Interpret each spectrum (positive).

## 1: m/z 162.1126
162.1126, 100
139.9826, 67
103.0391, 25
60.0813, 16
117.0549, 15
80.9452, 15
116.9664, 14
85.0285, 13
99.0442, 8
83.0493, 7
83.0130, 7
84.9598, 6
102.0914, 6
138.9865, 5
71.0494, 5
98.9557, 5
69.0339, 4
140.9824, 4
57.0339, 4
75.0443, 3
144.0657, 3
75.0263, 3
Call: Ion formula C7H16NO3+; adduct and structure open. Eluted at 1.0 min.

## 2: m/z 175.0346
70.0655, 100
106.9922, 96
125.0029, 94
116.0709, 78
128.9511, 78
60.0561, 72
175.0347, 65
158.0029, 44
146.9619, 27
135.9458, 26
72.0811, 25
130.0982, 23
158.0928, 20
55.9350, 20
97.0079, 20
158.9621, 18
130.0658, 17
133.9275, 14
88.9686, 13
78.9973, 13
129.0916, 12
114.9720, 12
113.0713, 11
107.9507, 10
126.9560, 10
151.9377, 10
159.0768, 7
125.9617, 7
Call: No formula scored well. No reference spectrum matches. Eluted at 1.2 min.

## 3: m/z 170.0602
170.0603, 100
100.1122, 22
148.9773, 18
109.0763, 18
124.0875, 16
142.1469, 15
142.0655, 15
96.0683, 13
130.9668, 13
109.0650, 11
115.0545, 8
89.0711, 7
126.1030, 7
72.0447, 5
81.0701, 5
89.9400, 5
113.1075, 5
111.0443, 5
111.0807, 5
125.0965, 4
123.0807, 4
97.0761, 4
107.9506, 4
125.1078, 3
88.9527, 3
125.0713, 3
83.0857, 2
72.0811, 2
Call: Ion formula C11H8NO+; adduct and structure open. This scan alone may not settle the call. Eluted at 1.1 min.

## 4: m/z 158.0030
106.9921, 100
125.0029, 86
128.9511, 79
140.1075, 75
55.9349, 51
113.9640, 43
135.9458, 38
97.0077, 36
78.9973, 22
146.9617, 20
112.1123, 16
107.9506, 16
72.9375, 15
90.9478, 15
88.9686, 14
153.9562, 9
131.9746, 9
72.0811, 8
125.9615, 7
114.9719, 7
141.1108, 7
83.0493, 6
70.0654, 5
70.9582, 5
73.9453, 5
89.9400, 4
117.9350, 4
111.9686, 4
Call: Likely iron adduct ion: FeC5H10O2+. This scan alone may not settle the call. (p = 0.95). Eluted at 1.0 min.

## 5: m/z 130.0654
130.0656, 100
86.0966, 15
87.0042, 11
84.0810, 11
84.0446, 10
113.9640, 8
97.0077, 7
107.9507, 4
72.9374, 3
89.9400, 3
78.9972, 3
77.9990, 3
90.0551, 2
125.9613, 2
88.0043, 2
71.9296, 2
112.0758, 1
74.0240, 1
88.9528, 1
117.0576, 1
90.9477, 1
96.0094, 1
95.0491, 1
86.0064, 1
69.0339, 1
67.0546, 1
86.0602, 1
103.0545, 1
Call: Ion formula probably C9H8N+. Another ion of the same compound would help confirm this. Eluted at 1.1 min.

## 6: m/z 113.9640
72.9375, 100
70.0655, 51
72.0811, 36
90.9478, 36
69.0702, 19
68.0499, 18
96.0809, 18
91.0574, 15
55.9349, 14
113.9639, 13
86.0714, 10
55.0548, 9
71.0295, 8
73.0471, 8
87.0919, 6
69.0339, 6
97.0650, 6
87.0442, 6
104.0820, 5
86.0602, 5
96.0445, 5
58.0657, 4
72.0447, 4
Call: Likely iron adduct ion: FeC2H4NO+. (p = 0.97). Eluted at 1.0 min.

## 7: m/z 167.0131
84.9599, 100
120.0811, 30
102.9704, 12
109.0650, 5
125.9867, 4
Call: Likely calcium adduct ion: CaC5H7N2O2+. (p = 0.86). Eluted at 1.2 min.

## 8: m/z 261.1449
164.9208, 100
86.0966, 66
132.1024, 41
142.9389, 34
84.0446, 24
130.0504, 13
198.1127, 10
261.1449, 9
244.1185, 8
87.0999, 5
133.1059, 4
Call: Ion C11H21N2O5+, likely [M+H]+ of C11H20N2O5; structure open. This scan alone may not settle the call. (p = 0.93). Eluted at 1.0 min.
Annotated peaks: 84.0446 = C4H6NO+; 86.0966 = C5H12N+; 130.0504 = C5H8NO3+; 132.1024 = C6H14NO2+; 198.1127 = C10H16NO3+ (CH5NO2 lost); 244.1185 = C11H18NO5+ (NH3 lost); 261.1449 = C11H21N2O5+ (precursor)

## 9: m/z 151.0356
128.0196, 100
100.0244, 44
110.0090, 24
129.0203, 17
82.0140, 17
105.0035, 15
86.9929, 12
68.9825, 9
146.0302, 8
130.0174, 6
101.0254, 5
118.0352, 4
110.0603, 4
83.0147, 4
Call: Likely magnesium adduct ion: MgC5H7N2O2+. (p = 0.79). Eluted at 1.1 min.

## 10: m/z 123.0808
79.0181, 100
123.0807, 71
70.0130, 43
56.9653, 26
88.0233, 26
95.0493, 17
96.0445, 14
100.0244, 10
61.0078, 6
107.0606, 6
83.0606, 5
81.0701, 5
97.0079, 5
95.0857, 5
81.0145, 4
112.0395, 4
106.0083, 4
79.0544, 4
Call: Ion C8H11O+, likely [M+H]+ of C8H10O; structure open. Eluted at 1.0 min.

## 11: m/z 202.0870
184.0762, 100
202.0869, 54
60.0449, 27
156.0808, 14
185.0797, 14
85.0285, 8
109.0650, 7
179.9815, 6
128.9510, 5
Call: Mass differences fit H2O to 184.0762, CH2O2 to 156.0808. Ranked ion formulas (unconfirmed): C12H12NO2+ 0.93. The first would be C12H11NO2 as [M+H]+. Assuming C12H12NO2+: main product ions: 184.0762 C12H10NO+, 156.0808 C11H10N+, 109.0650 C7H9O+, 85.0285 C4H5O2+, 60.0449 C2H6NO+. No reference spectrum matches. Eluted at 1.0 min.

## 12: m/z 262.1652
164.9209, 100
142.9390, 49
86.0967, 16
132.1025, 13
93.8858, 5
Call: Ion formula C12H24NO5+; adduct and structure open. This scan alone may not settle the call. Some main peaks are unassigned, so the spectrum may be mixed. Eluted at 1.2 min.

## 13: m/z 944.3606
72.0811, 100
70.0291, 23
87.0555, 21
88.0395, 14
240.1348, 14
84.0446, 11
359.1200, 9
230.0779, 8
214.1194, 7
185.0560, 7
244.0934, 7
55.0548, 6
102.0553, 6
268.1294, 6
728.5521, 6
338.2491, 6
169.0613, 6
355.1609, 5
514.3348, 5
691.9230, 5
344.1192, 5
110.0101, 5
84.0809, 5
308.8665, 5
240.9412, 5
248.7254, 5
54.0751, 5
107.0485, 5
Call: Fragments with one fitting formula: 169.0613 C7H9N2O3+, 102.0553 C4H8NO2+, 88.0395 C3H6NO2+, 87.0555 C3H7N2O+, 84.0446 C4H6NO+, 72.0811 C4H10N+, 70.0291 C3H4NO+, 55.0548 C4H7+. No formula scored well. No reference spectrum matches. Eluted at 1.3 min.

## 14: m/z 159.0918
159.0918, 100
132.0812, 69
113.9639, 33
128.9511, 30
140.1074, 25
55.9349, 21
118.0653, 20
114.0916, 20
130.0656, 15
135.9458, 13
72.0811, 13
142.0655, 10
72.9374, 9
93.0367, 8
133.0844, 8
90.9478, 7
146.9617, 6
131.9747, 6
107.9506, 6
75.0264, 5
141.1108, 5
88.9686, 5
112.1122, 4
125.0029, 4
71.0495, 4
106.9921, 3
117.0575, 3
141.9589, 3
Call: Ion formula C10H11N2+; adduct and structure open. Eluted at 1.0 min.

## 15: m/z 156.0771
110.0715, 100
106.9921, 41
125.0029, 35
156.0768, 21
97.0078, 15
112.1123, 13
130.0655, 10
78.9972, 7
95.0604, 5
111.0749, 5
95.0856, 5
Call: [M+H]+ of C6H9N3O2, probably histidine, NC(Cc1c[nH]cn1)C(=O)O. Eluted at 1.1 min.

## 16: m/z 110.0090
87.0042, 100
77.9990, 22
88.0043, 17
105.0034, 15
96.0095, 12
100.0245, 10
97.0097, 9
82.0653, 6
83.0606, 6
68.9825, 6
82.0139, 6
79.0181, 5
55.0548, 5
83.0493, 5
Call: Likely magnesium adduct ion: MgC3H4NO2+. (p = 0.94). Eluted at 1.2 min.

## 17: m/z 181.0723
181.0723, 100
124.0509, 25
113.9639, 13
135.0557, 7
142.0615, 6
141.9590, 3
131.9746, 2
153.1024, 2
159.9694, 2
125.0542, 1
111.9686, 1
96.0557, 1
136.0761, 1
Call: [M+H]+ of C7H8N4O2, probably Theophylline, Cn1c(=O)c2[nH]cnc2n(C)c1=O. (p = 0.82). Eluted at 1.1 min.
Ranked candidates for C7H8N4O2 [M+H]+: Theophylline, Cn1c(=O)c2[nH]cnc2n(C)c1=O 0.82; Paraxanthine, Cn1c(O)nc2ncn(C)c2c1=O 0.07; other 0.11
Annotated peaks: 96.0557 = C4H6N3+ (C3H3NO2 lost); 124.0509 = C5H6N3O+ (C2H3NO lost); 142.0615 = C5H8N3O2+ (C2HN lost); 181.0723 = C7H9N4O2+ (precursor)

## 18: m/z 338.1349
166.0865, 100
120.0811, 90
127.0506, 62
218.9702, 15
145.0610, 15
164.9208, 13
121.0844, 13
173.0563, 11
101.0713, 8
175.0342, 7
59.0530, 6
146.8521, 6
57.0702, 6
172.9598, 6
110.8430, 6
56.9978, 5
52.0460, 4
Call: Tentatively Gly-Asp-Phe, NCC(=O)NC(CC(=O)O)C(=O)NC(Cc1ccccc1)C(=O)O or a related isomer (C15H19N3O6, [M+H]+). (p = 0.66). Eluted at 1.2 min.
Ranked candidates for C15H19N3O6 [M+H]+: Gly-Asp-Phe, NCC(=O)NC(CC(=O)O)C(=O)NC(Cc1ccccc1)C(=O)O 0.66; other 0.34
Annotated peaks: 56.9978 = C2HO2+; 57.0702 = C4H9+; 101.0713 = C4H9N2O+; 120.0811 = C8H10N+; 127.0506 = C5H7N2O2+; 145.0610 = C5H9N2O3+; 166.0865 = C9H12NO2+; 173.0563 = C6H9N2O4+

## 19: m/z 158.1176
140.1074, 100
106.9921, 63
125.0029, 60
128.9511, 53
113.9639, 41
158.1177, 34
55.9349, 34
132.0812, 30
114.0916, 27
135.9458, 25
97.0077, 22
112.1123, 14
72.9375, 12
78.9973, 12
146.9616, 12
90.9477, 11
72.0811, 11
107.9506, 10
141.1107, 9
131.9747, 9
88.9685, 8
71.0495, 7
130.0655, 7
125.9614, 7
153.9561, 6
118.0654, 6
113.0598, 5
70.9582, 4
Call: Ion formula C8H16NO2+; adduct and structure open. Some main peaks are unassigned, so the spectrum may be mixed. Eluted at 1.0 min.

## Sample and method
Source: Homo sapiens
Instrument: Q Exactive
Study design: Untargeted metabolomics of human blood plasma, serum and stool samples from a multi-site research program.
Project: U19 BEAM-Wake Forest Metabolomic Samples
